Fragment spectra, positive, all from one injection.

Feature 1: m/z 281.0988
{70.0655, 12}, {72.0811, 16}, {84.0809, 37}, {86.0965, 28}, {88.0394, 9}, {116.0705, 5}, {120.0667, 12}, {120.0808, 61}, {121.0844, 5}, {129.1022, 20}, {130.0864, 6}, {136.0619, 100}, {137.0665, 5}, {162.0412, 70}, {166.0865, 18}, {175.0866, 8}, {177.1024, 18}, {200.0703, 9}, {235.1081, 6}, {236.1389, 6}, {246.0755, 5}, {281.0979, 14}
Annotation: Likely 3-hydroxy-2-(7H-purin-6-ylcarbamoylamino)butanoic acid, CC(O)C(NC(=O)Nc1ncnc2nc[nH]c12)C(=O)O (C10H12N6O4, [M+H]+). Likely class: Carboxylic acids and derivatives. Eluted at 59 s.
Fragment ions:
- 70.0655 C4H8N+
- 72.0811 C4H10N+
- 84.0809 C5H10N+ (loss of C5H3N5O4)
- 88.0394 C3H6NO2+ (loss of C7H7N5O2)
- 116.0705 C5H10NO2+ (loss of C5H3N5O2)
- 136.0619 C5H6N5+ protonated adenine
- 162.0412 C6H4N5O+ (piece *C(=O)Nc1ncnc2nc[nH]c12)
- 281.0979 C10H13N6O4+ (precursor)
Candidates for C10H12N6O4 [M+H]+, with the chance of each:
- 3-hydroxy-2-(7H-purin-6-ylcarbamoylamino)butanoic acid, CC(O)C(NC(=O)Nc1ncnc2nc[nH]c12)C(=O)O (74%)
- none of these (26%)

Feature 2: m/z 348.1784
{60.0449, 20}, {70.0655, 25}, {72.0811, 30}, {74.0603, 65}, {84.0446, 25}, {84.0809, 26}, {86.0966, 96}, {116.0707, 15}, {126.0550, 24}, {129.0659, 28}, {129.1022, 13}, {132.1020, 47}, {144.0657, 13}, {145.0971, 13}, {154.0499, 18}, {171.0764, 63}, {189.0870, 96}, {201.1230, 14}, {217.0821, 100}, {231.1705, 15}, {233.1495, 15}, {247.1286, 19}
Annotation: Ion C14H26N3O7+, likely [M+H]+ of C14H25N3O7; structure open. This scan alone may not settle the call. Eluted at 60 s.
Fragment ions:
- 60.0449 C2H6NO+
- 70.0655 C4H8N+
- 72.0811 C4H10N+
- 74.0603 C3H8NO+
- 84.0446 C4H6NO+
- 84.0809 C5H10N+
- 86.0966 C5H12N+
- 116.0707 C5H10NO2+
- 126.0550 C6H8NO2+
- 129.0659 C5H9N2O2+
- 132.1020 C6H14NO2+
- 144.0657 C6H10NO3+
- 145.0971 C6H13N2O2+
- 154.0499 C7H8NO3+ (loss of C7H18N2O4)
- 171.0764 C7H11N2O3+ (loss of C7H15NO4)
- 189.0870 C7H13N2O4+ (loss of C7H13NO3)
- 201.1230 C9H17N2O3+ (loss of C5H9NO4)
- 217.0821 C8H13N2O5+ (loss of C6H13NO2)
- 231.1705 C11H23N2O3+ (loss of C3H3NO4)
- 233.1495 C10H21N2O4+ (loss of C4H5NO3)
- 247.1286 C10H19N2O5+ (loss of C4H7NO2)

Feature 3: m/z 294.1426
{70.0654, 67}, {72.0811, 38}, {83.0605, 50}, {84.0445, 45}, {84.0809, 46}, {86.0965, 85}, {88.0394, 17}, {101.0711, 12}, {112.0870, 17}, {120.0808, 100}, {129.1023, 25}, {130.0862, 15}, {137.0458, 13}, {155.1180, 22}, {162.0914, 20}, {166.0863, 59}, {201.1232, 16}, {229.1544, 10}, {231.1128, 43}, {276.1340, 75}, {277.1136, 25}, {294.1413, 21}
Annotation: [M+H]+ of C14H19N3O4; a weak lead is Gln-Phe, NC(=O)CCC(N)C(=O)NC(Cc1ccccc1)C(=O)O or something close to it. Likely class: Carboxylic acids and derivatives. Eluted at 60 s.
Fragment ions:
- 70.0654 C4H8N+
- 72.0811 C4H10N+
- 83.0605 C4H7N2+
- 84.0445 C4H6NO+
- 84.0809 C5H10N+
- 86.0965 C5H12N+
- 88.0394 C3H6NO2+
- 101.0711 C4H9N2O+ (loss of C10H11NO3)
- 112.0870 C5H10N3+ (loss of C9H10O4)
- 120.0808 C8H10N+ (loss of C6H10N2O4)
- 130.0862 C6H12NO2+ (loss of C8H8N2O2)
- 155.1180 C8H15N2O+ (loss of C6H5NO3)
- 162.0914 C10H12NO+ (loss of C4H8N2O3)
- 166.0863 C9H12NO2+ (loss of C5H8N2O2)
- 201.1232 C9H17N2O3+ (loss of C5H3NO)
- 231.1128 C13H15N2O2+ (loss of CH5NO2)
- 276.1340 C14H18N3O3+ (loss of H2O)
Candidates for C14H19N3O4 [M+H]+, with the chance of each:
- Gln-Phe, NC(=O)CCC(N)C(=O)NC(Cc1ccccc1)C(=O)O (42%)
- Phe-Gln, NC(=O)CCC(NC(=O)C(N)Cc1ccccc1)C(=O)O (3%)
- none of these (55%)

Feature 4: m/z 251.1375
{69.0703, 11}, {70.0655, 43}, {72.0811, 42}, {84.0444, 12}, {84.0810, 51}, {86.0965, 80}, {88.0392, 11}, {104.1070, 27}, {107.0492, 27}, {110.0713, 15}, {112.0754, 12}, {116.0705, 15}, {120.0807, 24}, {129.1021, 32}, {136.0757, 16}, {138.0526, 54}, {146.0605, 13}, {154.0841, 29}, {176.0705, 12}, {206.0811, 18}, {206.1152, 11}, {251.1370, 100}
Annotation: Ion C11H20N2NaO3+, likely [M+Na]+ of C11H20N2O3; structure open. Likely class: Carboxylic acids and derivatives. This scan alone may not settle the call. Eluted at 60 s.
Fragment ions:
- 69.0703 C5H9+ (loss of C6H11N2NaO3)
- 70.0655 C4H8N+ (loss of C7H12NNaO3)
- 72.0811 C4H10N+ (loss of C7H10NNaO3)
- 84.0444 C4H6NO+ (loss of C7H14NNaO2)
- 84.0810 C5H10N+ (loss of C6H10NNaO3)
- 86.0965 C5H12N+ (loss of C6H8NNaO3)
- 88.0392 C3H6NO2+ (loss of C8H14NNaO)
- 104.1070 C5H14NO+ (loss of C6H6NNaO2)
- 107.0492 C7H7O+ (loss of C4H13N2NaO2)
- 112.0754 C6H10NO+ (loss of C5H10NNaO2)
- 116.0705 C5H10NO2+ (loss of C6H10NNaO)
- 120.0807 C8H10N+ (loss of C3H10NNaO3)
- 136.0757 C8H10NO+ (loss of C3H10NNaO2)
- 138.0526 C5H9NNaO2+ (loss of C6H11NO)
- 146.0605 C9H8NO+ (loss of C2H12NNaO2)
- 154.0841 C6H13NNaO2+ (loss of C5H7NO)
- 206.1152 C10H17NNaO2+ (loss of CH3NO)
- 251.1370 C11H20N2NaO3+ (precursor)

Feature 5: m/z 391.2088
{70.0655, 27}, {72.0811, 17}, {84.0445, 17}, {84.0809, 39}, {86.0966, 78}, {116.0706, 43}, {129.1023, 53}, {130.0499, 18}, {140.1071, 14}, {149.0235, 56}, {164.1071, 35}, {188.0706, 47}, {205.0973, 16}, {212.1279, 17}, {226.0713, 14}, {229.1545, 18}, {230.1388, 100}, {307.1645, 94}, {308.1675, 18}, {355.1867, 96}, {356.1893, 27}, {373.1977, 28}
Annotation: Ion formula probably C17H31N2O8+. This spectrum alone may not be enough to confirm it. Eluted at 61 s.
Fragment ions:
- 70.0655 C4H8N+
- 72.0811 C4H10N+
- 84.0445 C4H6NO+
- 84.0809 C5H10N+
- 86.0966 C5H12N+
- 116.0706 C5H10NO2+
- 130.0499 C5H8NO3+
- 140.1071 C8H14NO+
- 149.0235 C8H5O3+
- 164.1071 C10H14NO+
- 188.0706 C11H10NO2+
- 205.0973 C11H13N2O2+ (loss of C6H18O6)
- 212.1279 C11H18NO3+ (loss of C6H13NO5)
- 229.1545 C11H21N2O3+ (loss of C6H10O5)
- 230.1388 C11H20NO4+ (loss of C6H11NO4)
- 307.1645 C16H23N2O4+ (loss of CH8O4)
- 355.1867 C17H27N2O6+ (loss of 2 H2O)
- 373.1977 C17H29N2O7+ (loss of H2O)

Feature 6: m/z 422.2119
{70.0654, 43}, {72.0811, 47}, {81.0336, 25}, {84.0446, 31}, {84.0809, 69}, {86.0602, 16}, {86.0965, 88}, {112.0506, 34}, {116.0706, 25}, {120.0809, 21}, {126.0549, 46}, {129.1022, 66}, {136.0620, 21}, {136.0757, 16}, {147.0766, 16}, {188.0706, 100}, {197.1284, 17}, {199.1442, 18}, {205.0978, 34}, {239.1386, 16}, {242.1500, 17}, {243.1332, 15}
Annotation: Ion formula probably C17H32N3O9+. This ion alone may not settle the call. Eluted at 61 s.
Fragment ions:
- 70.0654 C4H8N+
- 72.0811 C4H10N+
- 81.0336 C5H5O+
- 84.0446 C4H6NO+
- 84.0809 C5H10N+
- 86.0602 C4H8NO+
- 86.0965 C5H12N+
- 112.0506 C4H6N3O+
- 116.0706 C5H10NO2+
- 120.0809 C8H10N+
- 126.0549 C6H8NO2+
- 136.0757 C8H10NO+
- 147.0766 C5H11N2O3+
- 188.0706 C11H10NO2+
- 197.1284 C10H17N2O2+
- 199.1442 C10H19N2O2+
- 205.0978 C11H13N2O2+
- 239.1386 C12H19N2O3+ (loss of C5H13NO6)
- 242.1500 C11H20N3O3+ (loss of C6H12O6)
- 243.1332 C11H19N2O4+ (loss of C6H13NO5)

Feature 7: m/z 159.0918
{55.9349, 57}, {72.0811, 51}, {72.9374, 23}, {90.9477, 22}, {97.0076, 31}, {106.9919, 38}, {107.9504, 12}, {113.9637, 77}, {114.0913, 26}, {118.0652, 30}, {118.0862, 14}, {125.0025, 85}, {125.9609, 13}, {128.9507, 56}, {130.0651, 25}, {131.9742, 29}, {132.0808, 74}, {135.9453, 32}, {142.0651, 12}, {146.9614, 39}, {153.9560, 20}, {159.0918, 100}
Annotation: Ion formula probably C10H11N2+. Much of the strong signal is not assigned to this ion. Eluted at 61 s.

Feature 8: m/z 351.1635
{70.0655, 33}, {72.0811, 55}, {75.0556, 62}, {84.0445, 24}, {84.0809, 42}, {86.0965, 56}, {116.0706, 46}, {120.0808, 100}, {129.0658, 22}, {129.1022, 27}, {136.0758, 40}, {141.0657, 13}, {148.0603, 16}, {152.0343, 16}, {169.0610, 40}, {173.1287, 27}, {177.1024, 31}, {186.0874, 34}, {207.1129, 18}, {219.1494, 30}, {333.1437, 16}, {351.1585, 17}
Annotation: Fragments with one fitting formula: 141.0657 C6H9N2O2+, 136.0758 C8H10NO+, 129.0658 C5H9N2O2+, 120.0808 C8H10N+, 116.0706 C5H10NO2+, 86.0965 C5H12N+, 84.0809 C5H10N+, 84.0445 C4H6NO+, 75.0556 C2H7N2O+, 72.0811 C4H10N+, 70.0655 C4H8N+. Eluted at 61 s.

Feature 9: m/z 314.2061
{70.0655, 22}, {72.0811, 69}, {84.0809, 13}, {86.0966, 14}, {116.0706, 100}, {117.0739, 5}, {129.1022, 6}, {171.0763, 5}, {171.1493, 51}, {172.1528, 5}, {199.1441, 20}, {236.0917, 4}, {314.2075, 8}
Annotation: [M+H]+ of C15H27N3O4; a weak lead is Val-Val-Pro, CC(C)C(N)C(=O)NC(C(=O)N1CCCC1C(=O)O)C(C)C or something close to it. Likely class: Carboxylic acids and derivatives. Eluted at 62 s.
Fragment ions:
- 70.0655 C4H8N+
- 72.0811 C4H10N+
- 84.0809 C5H10N+
- 86.0966 C5H12N+
- 116.0706 C5H10NO2+ (loss of C10H18N2O2)
- 171.0763 C7H11N2O3+ (loss of C8H17NO)
- 171.1493 C9H19N2O+ (loss of C6H9NO3)
- 199.1441 C10H19N2O2+ (loss of C5H9NO2)
- 314.2075 C15H28N3O4+ (precursor)
Candidates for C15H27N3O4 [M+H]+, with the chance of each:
- Val-Val-Pro, CC(C)C(N)C(=O)NC(C(=O)N1CCCC1C(=O)O)C(C)C (59%)
- none of these (41%)

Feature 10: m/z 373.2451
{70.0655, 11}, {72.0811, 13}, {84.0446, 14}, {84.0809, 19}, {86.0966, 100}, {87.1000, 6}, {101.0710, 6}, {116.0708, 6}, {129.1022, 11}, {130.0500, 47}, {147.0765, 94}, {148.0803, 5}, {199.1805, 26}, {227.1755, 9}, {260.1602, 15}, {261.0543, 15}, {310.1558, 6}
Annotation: [M+H]+ of C17H32N4O5; a weak lead is Ile-Ile-Gln, CCC(C)C(N)C(=O)NC(C(=O)NC(CCC(N)=O)C(=O)O)C(C)CC or something close to it. Eluted at 62 s.
Fragment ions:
- 70.0655 C4H8N+
- 72.0811 C4H10N+
- 84.0446 C4H6NO+
- 84.0809 C5H10N+
- 86.0966 C5H12N+
- 101.0710 C4H9N2O+
- 116.0708 C5H10NO2+
- 130.0500 C5H8NO3+
- 147.0765 C5H11N2O3+
- 199.1805 C11H23N2O+ (loss of C6H10N2O4)
- 227.1755 C12H23N2O2+ (loss of C5H10N2O3)
- 260.1602 C11H22N3O4+ (loss of C6H11NO)
Candidates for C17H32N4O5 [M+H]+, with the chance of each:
- Ile-Ile-Gln, CCC(C)C(N)C(=O)NC(C(=O)NC(CCC(N)=O)C(=O)O)C(C)CC (12%)
- Ile-Leu-Gln, CCC(C)C(N)C(=O)NC(CC(C)C)C(=O)NC(CCC(N)=O)C(=O)O (4%)
- Leu-Leu-Gln, CC(C)CC(N)C(=O)NC(CC(C)C)C(=O)NC(CCC(N)=O)C(=O)O (3%)
- none of these (81%)

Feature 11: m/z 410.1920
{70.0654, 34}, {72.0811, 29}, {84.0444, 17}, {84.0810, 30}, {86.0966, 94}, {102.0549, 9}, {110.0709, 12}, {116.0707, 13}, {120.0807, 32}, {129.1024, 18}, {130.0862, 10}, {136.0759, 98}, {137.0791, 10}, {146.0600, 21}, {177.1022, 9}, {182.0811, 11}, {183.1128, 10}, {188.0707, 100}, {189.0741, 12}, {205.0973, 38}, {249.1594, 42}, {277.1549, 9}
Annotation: Ion C19H28N3O7+, likely [M+H]+ of C19H27N3O7; structure open. Likely class: Polypeptides. Eluted at 62 s.
Fragment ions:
- 70.0654 C4H8N+
- 72.0811 C4H10N+
- 84.0444 C4H6NO+
- 84.0810 C5H10N+
- 86.0966 C5H12N+
- 102.0549 C4H8NO2+
- 110.0709 C5H8N3+
- 116.0707 C5H10NO2+
- 120.0807 C8H10N+
- 130.0862 C6H12NO2+
- 136.0759 C8H10NO+
- 146.0600 C9H8NO+
- 177.1022 C10H13N2O+
- 182.0811 C9H12NO3+
- 183.1128 C9H15N2O2+
- 188.0707 C11H10NO2+
- 205.0973 C11H13N2O2+
- 249.1594 C14H21N2O2+ (loss of C5H7NO5)
- 277.1549 C15H21N2O3+ (loss of C4H7NO4)
Candidates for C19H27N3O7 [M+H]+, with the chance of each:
- Leu-Tyr-Asp, CC(C)CC(N)C(=O)NC(Cc1ccc(O)cc1)C(=O)NC(CC(=O)O)C(=O)O (25%)
- Ile-Tyr-Asp, CCC(C)C(N)C(=O)NC(Cc1ccc(O)cc1)C(=O)NC(CC(=O)O)C(=O)O (6%)
- none of these (69%)

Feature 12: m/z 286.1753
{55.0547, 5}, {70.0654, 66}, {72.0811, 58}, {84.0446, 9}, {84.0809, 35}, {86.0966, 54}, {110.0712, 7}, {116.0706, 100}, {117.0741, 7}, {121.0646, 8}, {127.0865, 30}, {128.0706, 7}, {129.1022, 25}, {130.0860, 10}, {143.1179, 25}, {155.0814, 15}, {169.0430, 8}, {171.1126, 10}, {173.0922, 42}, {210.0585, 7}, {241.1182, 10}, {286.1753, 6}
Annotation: Ion C13H24N3O4+, likely [M+H]+ of C13H23N3O4; structure open. Eluted at 63 s.
Fragment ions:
- 55.0547 C4H7+
- 70.0654 C4H8N+
- 72.0811 C4H10N+
- 84.0446 C4H6NO+
- 84.0809 C5H10N+
- 86.0966 C5H12N+
- 110.0712 C5H8N3+ (loss of C8H16O4)
- 116.0706 C5H10NO2+ (loss of C8H14N2O2)
- 121.0646 C8H9O+ (loss of C5H15N3O3)
- 127.0865 C6H11N2O+ (loss of C7H13NO3)
- 128.0706 C6H10NO2+ (loss of C7H14N2O2)
- 130.0860 C6H12NO2+ (loss of C7H12N2O2)
- 143.1179 C7H15N2O+ (loss of C6H9NO3)
- 155.0814 C7H11N2O2+ (loss of C6H13NO2)
- 171.1126 C8H15N2O2+ (loss of C5H9NO2)
- 173.0922 C7H13N2O3+ (loss of C6H11NO)
- 241.1182 C11H17N2O4+ (loss of C2H7N)
- 286.1753 C13H24N3O4+ (precursor)
Candidates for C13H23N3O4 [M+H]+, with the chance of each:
- Gly-Pro-Ile, CCC(C)C(NC(=O)C1CCCN1C(=O)CN)C(=O)O (14%)
- Gly-Pro-Leu, CC(C)CC(NC(=O)C1CCCN1C(=O)CN)C(=O)O (10%)
- none of these (76%)

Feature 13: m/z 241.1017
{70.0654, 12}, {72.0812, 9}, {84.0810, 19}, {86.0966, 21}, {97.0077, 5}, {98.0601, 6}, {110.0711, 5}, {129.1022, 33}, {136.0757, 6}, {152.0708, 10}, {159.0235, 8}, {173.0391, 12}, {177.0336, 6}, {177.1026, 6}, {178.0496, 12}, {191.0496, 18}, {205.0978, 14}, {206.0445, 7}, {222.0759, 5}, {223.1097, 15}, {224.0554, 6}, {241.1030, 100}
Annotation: Neutral losses: C5H8 to 173.0391. Fragments with one fitting formula: 152.0708 C8H10NO2+, 98.0601 C5H8NO+, 86.0966 C5H12N+, 84.0810 C5H10N+, 72.0812 C4H10N+, 70.0654 C4H8N+. Eluted at 63 s.

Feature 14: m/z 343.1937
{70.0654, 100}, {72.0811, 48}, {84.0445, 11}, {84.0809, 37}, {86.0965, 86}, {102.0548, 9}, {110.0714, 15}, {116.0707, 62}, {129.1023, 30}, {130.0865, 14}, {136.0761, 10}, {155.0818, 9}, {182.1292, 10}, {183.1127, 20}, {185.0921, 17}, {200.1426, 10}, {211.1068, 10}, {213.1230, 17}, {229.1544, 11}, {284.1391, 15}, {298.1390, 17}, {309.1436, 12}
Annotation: Fragments with one fitting formula: 136.0761 C8H10NO+, 130.0865 C6H12NO2+, 116.0707 C5H10NO2+, 102.0548 C4H8NO2+, 86.0965 C5H12N+, 84.0809 C5H10N+, 84.0445 C4H6NO+, 72.0811 C4H10N+, 70.0654 C4H8N+. Eluted at 63 s.

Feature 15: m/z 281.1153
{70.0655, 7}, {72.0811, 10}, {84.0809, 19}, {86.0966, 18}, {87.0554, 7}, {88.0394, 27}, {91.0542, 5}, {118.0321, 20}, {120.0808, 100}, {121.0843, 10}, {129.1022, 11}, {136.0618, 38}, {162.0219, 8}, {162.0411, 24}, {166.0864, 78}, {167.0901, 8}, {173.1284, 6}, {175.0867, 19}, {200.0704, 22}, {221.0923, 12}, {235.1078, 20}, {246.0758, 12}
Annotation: Fragments with one fitting formula: 120.0808 C8H10N+, 91.0542 C7H7+, 88.0394 C3H6NO2+, 87.0554 C3H7N2O+, 86.0966 C5H12N+, 84.0809 C5H10N+, 72.0811 C4H10N+, 70.0655 C4H8N+. Eluted at 64 s.

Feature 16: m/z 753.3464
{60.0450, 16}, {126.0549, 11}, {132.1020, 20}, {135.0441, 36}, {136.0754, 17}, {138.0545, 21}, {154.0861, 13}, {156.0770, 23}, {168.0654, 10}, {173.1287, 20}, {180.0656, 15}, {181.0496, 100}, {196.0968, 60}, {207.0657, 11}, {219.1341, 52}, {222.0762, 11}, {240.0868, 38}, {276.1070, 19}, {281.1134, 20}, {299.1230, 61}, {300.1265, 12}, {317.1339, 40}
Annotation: Fragments with one fitting formula: 132.1020 C6H14NO2+, 60.0450 C2H6NO+. Eluted at 64 s.

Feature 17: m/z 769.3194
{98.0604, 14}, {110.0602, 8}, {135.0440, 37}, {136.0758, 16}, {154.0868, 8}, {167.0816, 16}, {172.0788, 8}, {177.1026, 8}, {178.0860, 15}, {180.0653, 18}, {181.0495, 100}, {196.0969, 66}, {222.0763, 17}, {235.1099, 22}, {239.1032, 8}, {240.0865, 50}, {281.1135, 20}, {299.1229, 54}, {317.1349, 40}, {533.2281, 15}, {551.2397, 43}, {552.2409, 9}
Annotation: Fragments with one fitting formula: 154.0868 C8H12NO2+, 110.0602 C6H8NO+, 98.0604 C5H8NO+. Eluted at 65 s.

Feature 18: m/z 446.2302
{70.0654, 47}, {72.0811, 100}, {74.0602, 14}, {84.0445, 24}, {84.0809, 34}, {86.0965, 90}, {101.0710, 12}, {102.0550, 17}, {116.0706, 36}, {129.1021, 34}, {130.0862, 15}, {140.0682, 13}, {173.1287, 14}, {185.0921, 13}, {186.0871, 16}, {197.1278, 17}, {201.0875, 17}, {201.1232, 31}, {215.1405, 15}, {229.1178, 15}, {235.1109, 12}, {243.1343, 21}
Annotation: Fragments with one fitting formula: 116.0706 C5H10NO2+, 102.0550 C4H8NO2+, 101.0710 C4H9N2O+, 86.0965 C5H12N+, 84.0809 C5H10N+, 84.0445 C4H6NO+, 74.0602 C3H8NO+, 72.0811 C4H10N+, 70.0654 C4H8N+. Eluted at 66 s.

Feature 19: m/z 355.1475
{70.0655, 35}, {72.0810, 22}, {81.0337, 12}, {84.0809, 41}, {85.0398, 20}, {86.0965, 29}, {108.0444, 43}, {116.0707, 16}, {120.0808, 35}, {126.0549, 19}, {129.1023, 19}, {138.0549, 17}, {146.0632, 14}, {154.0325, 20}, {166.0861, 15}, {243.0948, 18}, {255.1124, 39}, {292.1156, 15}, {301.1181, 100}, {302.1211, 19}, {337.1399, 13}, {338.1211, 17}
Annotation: Neutral losses: NH3 to 338.1211. Fragments with one fitting formula: 120.0808 C8H10N+, 116.0707 C5H10NO2+, 86.0965 C5H12N+, 85.0398 C3H5N2O+, 84.0809 C5H10N+, 81.0337 C5H5O+, 72.0810 C4H10N+, 70.0655 C4H8N+. Eluted at 67 s.

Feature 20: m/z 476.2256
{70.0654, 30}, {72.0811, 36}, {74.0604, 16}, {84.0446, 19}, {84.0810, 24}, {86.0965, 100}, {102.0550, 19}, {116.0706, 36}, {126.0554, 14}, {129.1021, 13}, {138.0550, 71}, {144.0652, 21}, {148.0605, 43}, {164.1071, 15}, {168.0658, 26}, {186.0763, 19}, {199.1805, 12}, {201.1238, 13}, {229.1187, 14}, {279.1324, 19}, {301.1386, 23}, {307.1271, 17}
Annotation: Fragments with one fitting formula: 168.0658 C8H10NO3+, 164.1071 C10H14NO+, 144.0652 C6H10NO3+, 126.0554 C6H8NO2+, 116.0706 C5H10NO2+, 102.0550 C4H8NO2+, 86.0965 C5H12N+, 84.0810 C5H10N+, 84.0446 C4H6NO+, 74.0604 C3H8NO+, 72.0811 C4H10N+, 70.0654 C4H8N+. Eluted at 67 s.

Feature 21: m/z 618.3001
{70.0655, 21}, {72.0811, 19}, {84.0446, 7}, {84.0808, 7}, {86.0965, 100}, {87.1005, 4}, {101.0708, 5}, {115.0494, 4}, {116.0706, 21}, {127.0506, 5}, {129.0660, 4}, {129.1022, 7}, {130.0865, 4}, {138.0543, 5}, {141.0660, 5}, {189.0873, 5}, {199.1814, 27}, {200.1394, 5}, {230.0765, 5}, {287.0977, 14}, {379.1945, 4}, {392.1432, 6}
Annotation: Fragments with one fitting formula: 116.0706 C5H10NO2+, 86.0965 C5H12N+, 84.0808 C5H10N+, 84.0446 C4H6NO+, 72.0811 C4H10N+, 70.0655 C4H8N+. Eluted at 67 s.

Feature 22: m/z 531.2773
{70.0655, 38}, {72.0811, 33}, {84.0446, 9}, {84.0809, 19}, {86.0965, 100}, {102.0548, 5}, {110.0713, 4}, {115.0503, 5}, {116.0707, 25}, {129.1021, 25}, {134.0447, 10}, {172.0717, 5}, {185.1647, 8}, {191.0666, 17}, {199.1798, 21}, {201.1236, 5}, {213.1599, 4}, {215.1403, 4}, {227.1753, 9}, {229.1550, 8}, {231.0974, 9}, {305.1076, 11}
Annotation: Ion C22H39N6O9+, likely [M+H]+ of C22H38N6O9; structure open. Likely class: Polypeptides. This scan alone may not settle the call. Eluted at 68 s.
Fragment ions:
- 70.0655 C4H8N+
- 72.0811 C4H10N+
- 84.0446 C4H6NO+
- 84.0809 C5H10N+
- 86.0965 C5H12N+
- 102.0548 C4H8NO2+
- 110.0713 C5H8N3+
- 115.0503 C4H7N2O2+
- 116.0707 C5H10NO2+
- 134.0447 C4H8NO4+
- 172.0717 C6H10N3O3+
- 185.1647 C10H21N2O+
- 199.1798 C11H23N2O+
- 201.1236 C9H17N2O3+
- 213.1599 C11H21N2O2+
- 215.1403 C10H19N2O3+
- 227.1753 C12H23N2O2+
- 229.1550 C11H21N2O3+
- 231.0974 C9H15N2O5+
- 305.1076 C10H17N4O7+

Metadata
Species: Mus musculus
Mass spectrometer: Q Exactive
Preparation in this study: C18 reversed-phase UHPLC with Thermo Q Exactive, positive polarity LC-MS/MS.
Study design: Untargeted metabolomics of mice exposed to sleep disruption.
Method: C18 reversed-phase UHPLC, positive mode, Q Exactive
Treatment: sleep disruption (group not specified)
Strain: C57BL/6N
Project: ONR MouseStudy
